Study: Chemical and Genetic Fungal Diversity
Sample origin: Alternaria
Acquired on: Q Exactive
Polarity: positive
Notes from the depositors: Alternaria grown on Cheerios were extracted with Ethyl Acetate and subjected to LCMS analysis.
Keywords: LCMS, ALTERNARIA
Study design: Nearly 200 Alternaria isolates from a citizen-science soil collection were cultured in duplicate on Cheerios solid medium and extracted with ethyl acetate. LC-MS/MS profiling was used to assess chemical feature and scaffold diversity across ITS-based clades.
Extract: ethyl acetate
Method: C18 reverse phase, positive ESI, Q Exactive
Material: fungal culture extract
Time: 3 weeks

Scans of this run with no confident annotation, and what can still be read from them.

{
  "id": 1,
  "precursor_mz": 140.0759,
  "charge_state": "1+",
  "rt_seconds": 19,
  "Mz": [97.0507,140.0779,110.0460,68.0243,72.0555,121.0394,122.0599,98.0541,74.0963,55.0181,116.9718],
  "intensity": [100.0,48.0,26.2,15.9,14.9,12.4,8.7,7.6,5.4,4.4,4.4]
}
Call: Likely formula C4H6N6 ([M+H]+, ion C4H7N6+). What was isolated is the M+1 isotope of that ion. Confidence 0.78.

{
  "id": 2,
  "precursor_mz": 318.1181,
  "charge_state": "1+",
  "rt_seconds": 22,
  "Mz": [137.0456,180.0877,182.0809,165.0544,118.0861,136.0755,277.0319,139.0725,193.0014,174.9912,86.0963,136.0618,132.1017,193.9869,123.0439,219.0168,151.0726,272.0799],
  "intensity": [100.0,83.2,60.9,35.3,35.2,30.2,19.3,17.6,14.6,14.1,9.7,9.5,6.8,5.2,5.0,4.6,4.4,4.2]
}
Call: Fragments with one fitting formula: 137.0456 C5H5N4O+, 136.0755 C8H10NO+, 136.0618 C5H6N5+, 132.1017 C6H14NO2+, 118.0861 C5H12NO2+, 86.0963 C5H12N+. Possible markers: 136.0755 (tyrosine immonium).

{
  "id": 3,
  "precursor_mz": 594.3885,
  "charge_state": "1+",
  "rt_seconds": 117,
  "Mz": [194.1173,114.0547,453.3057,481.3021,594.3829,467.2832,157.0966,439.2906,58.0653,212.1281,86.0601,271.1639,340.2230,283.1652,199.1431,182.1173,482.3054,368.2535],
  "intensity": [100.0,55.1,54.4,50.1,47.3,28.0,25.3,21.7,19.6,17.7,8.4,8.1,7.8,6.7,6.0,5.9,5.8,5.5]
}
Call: Fragments with one fitting formula: 157.0966 C7H13N2O2+, 114.0547 C5H8NO2+, 86.0601 C4H8NO+, 58.0653 C3H8N+.

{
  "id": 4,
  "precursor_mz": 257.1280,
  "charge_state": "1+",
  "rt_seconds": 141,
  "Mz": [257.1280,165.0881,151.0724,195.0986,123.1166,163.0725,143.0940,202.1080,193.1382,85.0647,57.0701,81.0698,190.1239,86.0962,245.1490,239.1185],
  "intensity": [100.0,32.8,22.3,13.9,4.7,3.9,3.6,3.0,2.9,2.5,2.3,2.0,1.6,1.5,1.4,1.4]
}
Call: Tentative composition C15H17N2O2+. Another ion of the same compound would help confirm this.

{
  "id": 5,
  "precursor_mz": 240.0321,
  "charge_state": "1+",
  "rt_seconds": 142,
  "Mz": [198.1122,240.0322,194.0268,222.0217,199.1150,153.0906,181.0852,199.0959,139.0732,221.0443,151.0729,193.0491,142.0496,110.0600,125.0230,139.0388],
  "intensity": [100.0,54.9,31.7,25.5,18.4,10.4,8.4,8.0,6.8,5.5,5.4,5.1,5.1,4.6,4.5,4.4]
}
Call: Mass differences fit H2O to 222.0217, CH2O2 to 194.0268. Fragments with one fitting formula: 142.0496 C6H8NO3+.

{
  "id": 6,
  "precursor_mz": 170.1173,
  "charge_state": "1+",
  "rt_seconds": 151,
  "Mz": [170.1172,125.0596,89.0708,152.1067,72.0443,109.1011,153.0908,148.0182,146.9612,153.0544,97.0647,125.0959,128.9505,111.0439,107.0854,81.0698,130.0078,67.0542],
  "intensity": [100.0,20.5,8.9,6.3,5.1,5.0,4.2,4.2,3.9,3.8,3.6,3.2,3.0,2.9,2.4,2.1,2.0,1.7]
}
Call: Tentative composition C9H16NO2+. Confidence 0.78.
Peaks:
67.0542 C5H7+
72.0443 C3H6NO+ loss of C6H10O
81.0698 C6H9+ loss of C3H7NO2
97.0647 C6H9O+ loss of C3H7NO
107.0854 C8H11+ loss of CH5NO2
109.1011 C8H13+ loss of CH3NO2
111.0439 C6H7O2+ loss of C3H9N
125.0596 C7H9O2+ loss of C2H7N
125.0959 C8H13O+ loss of CH3NO
152.1067 C9H14NO+ loss of H2O
153.0908 C9H13O2+ loss of NH3
170.1172 precursor

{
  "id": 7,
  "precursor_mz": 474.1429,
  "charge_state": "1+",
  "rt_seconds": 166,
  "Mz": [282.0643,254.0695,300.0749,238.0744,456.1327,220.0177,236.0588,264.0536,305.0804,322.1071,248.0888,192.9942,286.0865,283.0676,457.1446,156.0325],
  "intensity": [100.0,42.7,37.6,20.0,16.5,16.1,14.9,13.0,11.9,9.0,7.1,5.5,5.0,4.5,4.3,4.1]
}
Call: Mass differences fit H2O to 456.1327.

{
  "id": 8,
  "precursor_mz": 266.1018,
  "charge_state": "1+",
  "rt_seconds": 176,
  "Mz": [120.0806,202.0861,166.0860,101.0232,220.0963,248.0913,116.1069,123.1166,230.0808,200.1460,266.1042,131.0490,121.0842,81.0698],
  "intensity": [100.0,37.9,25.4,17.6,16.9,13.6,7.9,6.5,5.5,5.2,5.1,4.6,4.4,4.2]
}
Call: Likely N-succinyl-phenylalanine, O=C(O)CCC(=O)NC(Cc1ccccc1)C(=O)O (C13H15NO5, [M+H]+). Confidence 0.73.
Ranked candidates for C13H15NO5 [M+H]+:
N-succinyl-phenylalanine, O=C(O)CCC(=O)NC(Cc1ccccc1)C(=O)O: 73%
not listed: 27%
Peaks:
81.0698 C6H9+
101.0232 C4H5O3+ (piece *C(=O)CCC(=O)O)
120.0806 C8H10N+ phenylalanine immonium
131.0490 C9H7O+
166.0860 C9H12NO2+ (piece *NC(Cc1ccccc1)C(=O)O)
202.0861 C12H12NO2+ loss of CH2O2 + H2O
220.0963 C12H14NO3+ loss of CH2O2
230.0808 C13H12NO3+ loss of 2 H2O
248.0913 C13H14NO4+ loss of H2O
266.1042 precursor

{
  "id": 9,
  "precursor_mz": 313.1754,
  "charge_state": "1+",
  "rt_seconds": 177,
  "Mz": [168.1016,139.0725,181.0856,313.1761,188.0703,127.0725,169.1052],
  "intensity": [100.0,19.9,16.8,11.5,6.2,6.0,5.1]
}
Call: Formula candidates: C15H25N2O5+ 0.37.

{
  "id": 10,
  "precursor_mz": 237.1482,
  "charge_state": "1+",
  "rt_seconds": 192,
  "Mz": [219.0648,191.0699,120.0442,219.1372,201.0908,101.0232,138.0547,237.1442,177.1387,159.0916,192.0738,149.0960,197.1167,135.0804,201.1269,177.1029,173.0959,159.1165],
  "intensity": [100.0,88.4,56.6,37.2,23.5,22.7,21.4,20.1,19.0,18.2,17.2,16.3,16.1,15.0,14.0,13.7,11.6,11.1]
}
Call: Tentative composition C14H21O3+. Some main peaks are unassigned, so the spectrum may be mixed.

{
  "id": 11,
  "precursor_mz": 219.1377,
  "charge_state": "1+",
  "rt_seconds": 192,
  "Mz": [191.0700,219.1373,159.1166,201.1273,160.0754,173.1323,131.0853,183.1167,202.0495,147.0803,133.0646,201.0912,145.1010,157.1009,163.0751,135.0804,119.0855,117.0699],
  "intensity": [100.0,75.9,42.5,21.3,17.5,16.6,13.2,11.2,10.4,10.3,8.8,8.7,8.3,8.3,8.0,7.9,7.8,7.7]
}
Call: Ion formula C14H19O2+; adduct and structure open.

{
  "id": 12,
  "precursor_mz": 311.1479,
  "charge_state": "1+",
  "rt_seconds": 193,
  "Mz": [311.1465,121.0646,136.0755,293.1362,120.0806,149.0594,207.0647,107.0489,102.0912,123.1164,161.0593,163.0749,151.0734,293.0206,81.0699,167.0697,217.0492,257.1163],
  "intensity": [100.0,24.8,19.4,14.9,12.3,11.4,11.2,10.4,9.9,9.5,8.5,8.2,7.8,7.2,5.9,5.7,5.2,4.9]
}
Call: Mass differences fit 3 H2O to 257.1163. Fragments with one fitting formula: 136.0755 C8H10NO+, 123.1164 C9H15+, 121.0646 C8H9O+, 120.0806 C8H10N+, 107.0489 C7H7O+, 102.0912 C5H12NO+, 81.0699 C6H9+. Possible markers: 136.0755 (tyrosine immonium), 120.0806 (phenylalanine immonium).

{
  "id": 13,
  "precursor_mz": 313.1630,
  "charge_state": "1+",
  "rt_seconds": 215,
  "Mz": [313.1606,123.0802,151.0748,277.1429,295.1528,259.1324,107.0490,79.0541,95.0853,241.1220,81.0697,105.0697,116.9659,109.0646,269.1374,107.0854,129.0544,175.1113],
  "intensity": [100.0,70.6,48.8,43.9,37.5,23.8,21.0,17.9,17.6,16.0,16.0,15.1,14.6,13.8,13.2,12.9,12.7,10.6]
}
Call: Mass differences fit H2O to 295.1528, 2 H2O to 277.1429, 3 H2O to 259.1324. Fragments with one fitting formula: 129.0544 C6H9O3+, 123.0802 C8H11O+, 109.0646 C7H9O+, 107.0854 C8H11+, 107.0490 C7H7O+, 105.0697 C8H9+, 95.0853 C7H11+, 81.0697 C6H9+, 79.0541 C6H7+.

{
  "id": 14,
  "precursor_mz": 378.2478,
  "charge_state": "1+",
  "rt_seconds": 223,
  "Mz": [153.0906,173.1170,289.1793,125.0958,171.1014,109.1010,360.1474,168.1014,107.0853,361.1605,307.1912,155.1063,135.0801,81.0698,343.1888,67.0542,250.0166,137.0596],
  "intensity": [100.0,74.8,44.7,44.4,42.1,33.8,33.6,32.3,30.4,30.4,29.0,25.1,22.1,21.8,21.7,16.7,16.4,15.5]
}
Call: Tentative composition C18H36NO7+. Confidence 0.86.
Peaks:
67.0542 C5H7+
81.0698 C6H9+
107.0853 C8H11+
109.1010 C8H13+
125.0958 C8H13O+
135.0801 C9H11O+
137.0596 C8H9O2+
153.0906 C9H13O2+
155.1063 C9H15O2+
168.1014 C9H14NO2+
171.1014 C9H15O3+
173.1170 C9H17O3+
289.1793 C18H25O3+ loss of H11NO4

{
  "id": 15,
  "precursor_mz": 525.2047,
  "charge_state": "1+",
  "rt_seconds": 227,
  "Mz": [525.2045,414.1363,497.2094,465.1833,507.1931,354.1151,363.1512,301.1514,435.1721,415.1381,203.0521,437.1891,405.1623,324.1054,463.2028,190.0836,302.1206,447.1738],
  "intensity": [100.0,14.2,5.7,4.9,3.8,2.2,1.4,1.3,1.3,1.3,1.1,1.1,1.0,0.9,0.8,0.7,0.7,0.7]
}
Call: Formula candidates: C28H33N2O6S+ 0.31. Mass differences fit H2O to 507.1931, CO to 497.2094, C2H4O2 to 465.1833, C6H10O5 to 363.1512.

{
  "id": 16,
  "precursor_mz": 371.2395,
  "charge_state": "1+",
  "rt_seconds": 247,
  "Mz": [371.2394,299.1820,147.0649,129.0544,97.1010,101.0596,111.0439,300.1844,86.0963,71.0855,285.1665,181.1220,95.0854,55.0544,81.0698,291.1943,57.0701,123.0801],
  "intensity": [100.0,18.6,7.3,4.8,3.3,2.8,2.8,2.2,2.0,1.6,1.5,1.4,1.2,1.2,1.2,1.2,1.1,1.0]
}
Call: Fragments with one fitting formula: 147.0649 C6H11O4+, 129.0544 C6H9O3+, 123.0801 C8H11O+, 111.0439 C6H7O2+, 101.0596 C5H9O2+, 97.1010 C7H13+, 95.0854 C7H11+, 86.0963 C5H12N+, 81.0698 C6H9+, 71.0855 C5H11+, 57.0701 C4H9+, 55.0544 C4H7+.

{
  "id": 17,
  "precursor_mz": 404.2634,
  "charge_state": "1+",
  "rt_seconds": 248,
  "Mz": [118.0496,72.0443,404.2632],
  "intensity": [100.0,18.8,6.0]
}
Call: Formula candidates: C20H38NO7+ 0.89. Fragments with one fitting formula: 118.0496 C4H8NO3+, 72.0443 C3H6NO+.

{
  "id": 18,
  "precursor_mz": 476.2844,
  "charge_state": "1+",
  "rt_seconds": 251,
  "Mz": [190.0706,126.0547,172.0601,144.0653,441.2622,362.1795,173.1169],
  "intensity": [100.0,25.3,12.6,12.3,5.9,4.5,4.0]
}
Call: Tentative composition C23H42NO9+. Another ion of the same compound would help confirm this. Confidence 0.75.
Peaks:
172.0601 C7H10NO4+
173.1169 C9H17O3+
190.0706 C7H12NO5+
362.1795 C16H28NO8+

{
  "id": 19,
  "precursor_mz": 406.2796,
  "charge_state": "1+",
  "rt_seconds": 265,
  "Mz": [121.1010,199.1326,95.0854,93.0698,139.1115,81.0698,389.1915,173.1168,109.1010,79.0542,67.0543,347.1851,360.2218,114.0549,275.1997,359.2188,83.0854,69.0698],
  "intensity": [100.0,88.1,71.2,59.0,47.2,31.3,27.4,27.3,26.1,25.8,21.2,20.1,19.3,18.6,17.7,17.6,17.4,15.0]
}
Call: Tentative composition C20H40NO7+. Another ion of the same compound would help confirm this. Confidence 0.81.
Peaks:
67.0543 C5H7+
69.0698 C5H9+
79.0542 C6H7+
81.0698 C6H9+
83.0854 C6H11+
93.0698 C7H9+
95.0854 C7H11+
109.1010 C8H13+
139.1115 C9H15O+
173.1168 C9H17O3+
199.1326 C11H19O3+
275.1997 C18H27O2+

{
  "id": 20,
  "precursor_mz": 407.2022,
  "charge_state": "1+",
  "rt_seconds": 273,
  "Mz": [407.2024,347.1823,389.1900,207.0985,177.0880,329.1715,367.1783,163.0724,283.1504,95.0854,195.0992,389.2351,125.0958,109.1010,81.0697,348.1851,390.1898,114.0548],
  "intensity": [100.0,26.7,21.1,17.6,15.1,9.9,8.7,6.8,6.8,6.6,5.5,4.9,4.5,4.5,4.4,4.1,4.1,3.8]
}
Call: Likely formula C20H32O7 ([M+Na]+, ion C20H32NaO7+). A better scan would help confirm this. Confidence 0.84.
Peaks:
81.0697 C6H9+
95.0854 C7H11+
109.1010 C8H13+
125.0958 C8H13O+
163.0724 C8H12NaO2+
177.0880 C9H14NaO2+
195.0992 C9H16NaO3+
207.0985 C10H16NaO3+
283.1504 C13H24NaO5+
329.1715 C18H26NaO4+ loss of C2H6O3
347.1823 C18H28NaO5+ loss of C2H4O2
407.2024 precursor

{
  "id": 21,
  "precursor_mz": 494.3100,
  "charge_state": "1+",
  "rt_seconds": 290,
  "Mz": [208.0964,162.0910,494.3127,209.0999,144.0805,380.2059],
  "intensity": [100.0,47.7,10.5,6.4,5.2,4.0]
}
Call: Tentative composition C27H44NO7+. A better scan would help confirm this. Confidence 0.83.
Peaks:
162.0910 C10H12NO+
208.0964 C11H14NO3+
380.2059 C20H30NO6+
494.3127 precursor

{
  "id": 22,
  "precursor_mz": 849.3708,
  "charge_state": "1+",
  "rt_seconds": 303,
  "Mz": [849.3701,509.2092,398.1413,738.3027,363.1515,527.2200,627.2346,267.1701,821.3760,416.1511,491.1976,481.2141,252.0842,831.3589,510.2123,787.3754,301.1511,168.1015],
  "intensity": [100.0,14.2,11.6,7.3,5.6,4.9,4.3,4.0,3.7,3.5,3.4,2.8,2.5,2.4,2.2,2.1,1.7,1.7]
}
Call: Mass differences fit H2O to 831.3589, CO to 821.3760.

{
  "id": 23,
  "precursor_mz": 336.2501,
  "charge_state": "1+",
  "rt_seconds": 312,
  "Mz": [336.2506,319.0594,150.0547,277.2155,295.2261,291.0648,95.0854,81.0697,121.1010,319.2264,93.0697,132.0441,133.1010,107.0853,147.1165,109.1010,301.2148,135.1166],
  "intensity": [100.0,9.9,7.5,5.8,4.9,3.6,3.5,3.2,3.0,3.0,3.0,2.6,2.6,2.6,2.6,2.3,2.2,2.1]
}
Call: Ion formula C18H35NNaO3+; adduct and structure open. Another ion of the same compound would help confirm this. Confidence 0.98.
Peaks:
81.0697 C6H9+
93.0697 C7H9+
95.0854 C7H11+
107.0853 C8H11+
109.1010 C8H13+
133.1010 C10H13+
135.1166 C10H15+
147.1165 C11H15+
277.2155 C18H29O2+ loss of H6NNaO
295.2261 C18H31O3+ loss of H4NNa
336.2506 precursor

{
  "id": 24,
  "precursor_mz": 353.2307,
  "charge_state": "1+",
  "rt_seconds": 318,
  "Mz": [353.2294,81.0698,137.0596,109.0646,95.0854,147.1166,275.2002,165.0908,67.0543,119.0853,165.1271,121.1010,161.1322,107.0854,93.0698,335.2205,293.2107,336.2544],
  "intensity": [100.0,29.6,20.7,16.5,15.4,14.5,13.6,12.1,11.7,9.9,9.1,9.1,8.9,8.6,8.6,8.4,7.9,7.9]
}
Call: Mass differences fit H2O to 335.2205, C2H4O2 to 293.2107. Fragments with one fitting formula: 165.1271 C11H17O+, 165.0908 C10H13O2+, 161.1322 C12H17+, 147.1166 C11H15+, 137.0596 C8H9O2+, 119.0853 C9H11+, 109.0646 C7H9O+, 107.0854 C8H11+, 95.0854 C7H11+, 93.0698 C7H9+, 81.0698 C6H9+, 67.0543 C5H7+.

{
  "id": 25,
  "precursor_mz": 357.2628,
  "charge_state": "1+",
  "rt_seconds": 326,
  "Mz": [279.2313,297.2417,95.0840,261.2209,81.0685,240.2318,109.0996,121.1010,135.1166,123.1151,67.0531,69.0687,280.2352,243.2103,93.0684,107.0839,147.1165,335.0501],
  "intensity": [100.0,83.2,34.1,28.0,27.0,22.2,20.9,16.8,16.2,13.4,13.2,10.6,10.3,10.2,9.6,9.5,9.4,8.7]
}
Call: Likely formula C20H36O5 ([M+H]+, ion C20H37O5+). A better scan would help confirm this. Confidence 0.75.
Peaks:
135.1166 C10H15+
147.1165 C11H15+
243.2103 C18H27+
261.2209 C18H29O+ loss of C2H8O4
279.2313 C18H31O2+ loss of C2H6O3
297.2417 C18H33O3+ loss of C2H4O2
